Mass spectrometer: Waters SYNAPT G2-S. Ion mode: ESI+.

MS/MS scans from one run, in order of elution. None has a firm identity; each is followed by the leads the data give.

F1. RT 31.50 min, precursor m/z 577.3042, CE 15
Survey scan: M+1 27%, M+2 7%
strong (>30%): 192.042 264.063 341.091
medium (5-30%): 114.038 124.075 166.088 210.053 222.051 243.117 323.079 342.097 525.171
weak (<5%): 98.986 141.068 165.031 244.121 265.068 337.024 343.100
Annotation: Ion formula probably C27H50N2O7PS+. This ion alone may not settle the call. Confidence 0.79.
Assigned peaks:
341.091: C11H22N2O6PS+
323.079: C11H20N2O5PS+
166.088: C6H16NO2S+
124.075: C7H10NO+
114.038: C5H8NS+

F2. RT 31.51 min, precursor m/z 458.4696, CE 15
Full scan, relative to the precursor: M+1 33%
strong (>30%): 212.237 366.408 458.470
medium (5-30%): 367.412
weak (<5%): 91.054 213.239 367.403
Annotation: Ion C32H60N+, likely [M]+ of C32H60N; structure open. Confidence 0.74.
Assigned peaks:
458.470: C32H60N+ precursor
366.408: C25H52N+
212.237: C14H30N+
91.054: C7H7+
Structure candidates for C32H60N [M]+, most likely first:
benzyl-didodecyl-methylazanium, CCCCCCCCCCCC[N+](C)(CCCCCCCCCCCC)Cc1ccccc1 (38%)
benzyl-dimethyl-tricosylazanium, CCCCCCCCCCCCCCCCCCCCCCC[N+](C)(C)Cc1ccccc1 (30%)
other (32%)

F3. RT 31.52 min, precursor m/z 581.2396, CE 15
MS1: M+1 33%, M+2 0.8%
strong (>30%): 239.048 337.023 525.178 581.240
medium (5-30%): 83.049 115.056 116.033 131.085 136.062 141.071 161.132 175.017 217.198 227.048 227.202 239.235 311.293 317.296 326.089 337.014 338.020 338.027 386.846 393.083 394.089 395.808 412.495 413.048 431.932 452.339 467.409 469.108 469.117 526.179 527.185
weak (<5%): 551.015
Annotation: Losses from the precursor: C4H8 to 525.178. Small ions: 116.033 C4H6NO3+. No confident formula. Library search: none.

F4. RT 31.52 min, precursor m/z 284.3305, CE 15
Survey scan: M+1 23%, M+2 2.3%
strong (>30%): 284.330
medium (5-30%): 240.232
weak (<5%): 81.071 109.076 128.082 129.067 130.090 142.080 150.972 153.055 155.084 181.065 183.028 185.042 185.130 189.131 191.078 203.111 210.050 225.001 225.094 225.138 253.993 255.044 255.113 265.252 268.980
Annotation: Small ions: 81.071 C6H9+. No confident formula. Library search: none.

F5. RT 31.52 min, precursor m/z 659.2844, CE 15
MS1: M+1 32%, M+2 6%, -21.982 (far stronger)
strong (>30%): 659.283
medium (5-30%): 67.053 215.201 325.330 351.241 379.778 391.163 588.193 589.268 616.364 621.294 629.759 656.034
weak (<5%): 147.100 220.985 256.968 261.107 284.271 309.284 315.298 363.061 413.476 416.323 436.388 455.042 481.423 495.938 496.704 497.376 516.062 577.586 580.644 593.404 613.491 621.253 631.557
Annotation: Ion formula probably C33H50NaO8P2+. This ion alone may not settle the call.

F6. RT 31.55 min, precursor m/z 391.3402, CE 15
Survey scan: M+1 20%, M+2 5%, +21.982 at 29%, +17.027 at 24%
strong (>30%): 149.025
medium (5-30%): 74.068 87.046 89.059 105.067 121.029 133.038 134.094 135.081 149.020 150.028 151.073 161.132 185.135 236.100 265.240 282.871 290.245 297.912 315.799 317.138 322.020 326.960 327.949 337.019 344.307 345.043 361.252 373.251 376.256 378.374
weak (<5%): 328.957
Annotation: Ion formula probably C22H47O5+. This spectrum alone may not be enough to confirm it.

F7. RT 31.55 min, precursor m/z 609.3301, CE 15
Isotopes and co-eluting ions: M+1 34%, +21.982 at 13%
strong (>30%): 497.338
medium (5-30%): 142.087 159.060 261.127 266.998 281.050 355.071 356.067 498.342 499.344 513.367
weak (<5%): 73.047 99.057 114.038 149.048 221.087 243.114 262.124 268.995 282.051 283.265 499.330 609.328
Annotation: Ranked ion formulas (unconfirmed): C36H47F2N2O2S+ (94% of fragment height). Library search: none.

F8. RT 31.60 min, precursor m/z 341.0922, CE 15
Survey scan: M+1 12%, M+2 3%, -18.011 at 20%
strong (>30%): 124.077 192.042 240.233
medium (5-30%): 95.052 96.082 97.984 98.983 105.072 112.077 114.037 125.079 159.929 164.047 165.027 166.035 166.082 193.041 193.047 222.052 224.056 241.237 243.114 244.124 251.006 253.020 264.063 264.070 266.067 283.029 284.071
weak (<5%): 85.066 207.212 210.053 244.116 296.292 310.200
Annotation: Losses from the precursor: H3PO4 to 243.114. Small ions: 112.077 C6H10NO+, 96.082 C6H10N+. No confident formula. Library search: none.

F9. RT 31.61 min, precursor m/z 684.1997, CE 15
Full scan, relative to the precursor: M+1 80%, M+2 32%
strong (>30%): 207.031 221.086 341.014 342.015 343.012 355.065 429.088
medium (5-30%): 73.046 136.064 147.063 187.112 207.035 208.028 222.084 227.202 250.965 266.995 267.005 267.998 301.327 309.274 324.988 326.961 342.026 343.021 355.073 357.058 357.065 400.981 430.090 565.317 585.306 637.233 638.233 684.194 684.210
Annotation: Likely siloxane background ion. A better scan would help confirm this. Confidence 0.93.

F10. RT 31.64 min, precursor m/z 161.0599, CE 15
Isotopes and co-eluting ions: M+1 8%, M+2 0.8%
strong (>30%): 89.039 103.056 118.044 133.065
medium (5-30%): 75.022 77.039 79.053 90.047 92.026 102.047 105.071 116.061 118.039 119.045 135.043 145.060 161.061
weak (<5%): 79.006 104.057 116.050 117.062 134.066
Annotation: [M+H-H2O]+ of C10H10O3, probably 4-Methoxycinnamic acid, COc1ccc(C=CC(=O)O)cc1. Confidence 0.78.
Assigned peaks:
135.043: C8H7O2+
133.065: C9H9O+
105.071: C8H9+
89.039: C7H5+
79.053: C6H7+
77.039: C6H5+ phenyl
Structure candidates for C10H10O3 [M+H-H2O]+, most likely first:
4-Methoxycinnamic acid, COc1ccc(C=CC(=O)O)cc1 (78%)
3-Methoxycinnamic acid, COc1cccc(C=CC(=O)O)c1 (3%)
other (19%)

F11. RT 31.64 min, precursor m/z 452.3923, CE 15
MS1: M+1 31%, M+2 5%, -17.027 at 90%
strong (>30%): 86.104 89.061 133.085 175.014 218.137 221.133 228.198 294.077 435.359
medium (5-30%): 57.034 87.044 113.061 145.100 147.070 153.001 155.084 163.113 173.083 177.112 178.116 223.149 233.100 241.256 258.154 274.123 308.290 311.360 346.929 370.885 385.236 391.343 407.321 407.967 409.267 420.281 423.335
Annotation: Ion formula probably C24H54NO6+. This spectrum alone may not be enough to confirm it.

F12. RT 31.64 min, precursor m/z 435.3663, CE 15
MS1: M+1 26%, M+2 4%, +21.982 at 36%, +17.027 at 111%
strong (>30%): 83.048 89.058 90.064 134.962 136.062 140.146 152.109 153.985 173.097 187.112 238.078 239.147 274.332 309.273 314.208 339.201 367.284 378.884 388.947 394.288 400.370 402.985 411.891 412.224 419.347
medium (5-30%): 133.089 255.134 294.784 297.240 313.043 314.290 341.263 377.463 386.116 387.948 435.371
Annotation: Ion formula probably C24H51O6+. This spectrum alone may not be enough to confirm it. Much of the strong signal is not assigned to this ion.

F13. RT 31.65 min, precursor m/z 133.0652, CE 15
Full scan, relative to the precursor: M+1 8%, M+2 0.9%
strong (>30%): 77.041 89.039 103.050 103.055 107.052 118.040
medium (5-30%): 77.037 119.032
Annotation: Composition C9H9O+; not identified further. May be an in-source fragment. Much of the strong signal is not assigned to this ion.

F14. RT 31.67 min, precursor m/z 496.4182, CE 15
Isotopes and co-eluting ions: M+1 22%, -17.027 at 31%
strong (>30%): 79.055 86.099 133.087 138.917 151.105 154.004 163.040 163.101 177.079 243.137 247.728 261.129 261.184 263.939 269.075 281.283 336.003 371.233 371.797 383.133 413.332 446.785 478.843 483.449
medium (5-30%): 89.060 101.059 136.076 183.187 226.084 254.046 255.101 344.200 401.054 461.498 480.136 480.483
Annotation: Small ions: 89.060 C4H9O2+, 79.055 C6H7+. No confident formula. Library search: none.

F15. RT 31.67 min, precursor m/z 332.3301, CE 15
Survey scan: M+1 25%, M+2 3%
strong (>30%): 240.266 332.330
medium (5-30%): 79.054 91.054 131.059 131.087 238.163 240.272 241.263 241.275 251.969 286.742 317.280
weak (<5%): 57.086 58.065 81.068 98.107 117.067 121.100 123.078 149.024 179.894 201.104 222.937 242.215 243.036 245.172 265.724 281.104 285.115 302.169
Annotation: Tentatively Benzyl-dimethyl-tetradecylammonium, CCCCCCCCCCCCCC[N+](C)(C)Cc1ccccc1 or a related isomer (C23H42N, [M]+). Confidence 0.62.
Assigned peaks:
332.330: C23H42N+ precursor
240.266: C16H34N+
131.087: C10H11+
121.100: C9H13+
91.054: C7H7+
81.068: C6H9+
79.054: C6H7+
58.065: C3H8N+
Structure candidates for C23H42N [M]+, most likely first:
Benzyl-dimethyl-tetradecylammonium, CCCCCCCCCCCCCC[N+](C)(C)Cc1ccccc1 (62%)
benzyl-ethyl-methyl-tridecylazanium, CCCCCCCCCCCCC[N+](C)(CC)Cc1ccccc1 (6%)
other (32%)

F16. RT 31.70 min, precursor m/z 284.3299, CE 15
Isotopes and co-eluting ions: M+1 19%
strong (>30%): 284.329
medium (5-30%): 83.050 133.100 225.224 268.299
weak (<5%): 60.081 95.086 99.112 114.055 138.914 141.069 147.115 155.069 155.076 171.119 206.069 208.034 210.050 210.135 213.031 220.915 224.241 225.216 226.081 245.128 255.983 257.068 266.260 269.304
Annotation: Small ions: 60.081 C3H10N+. No confident formula. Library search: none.
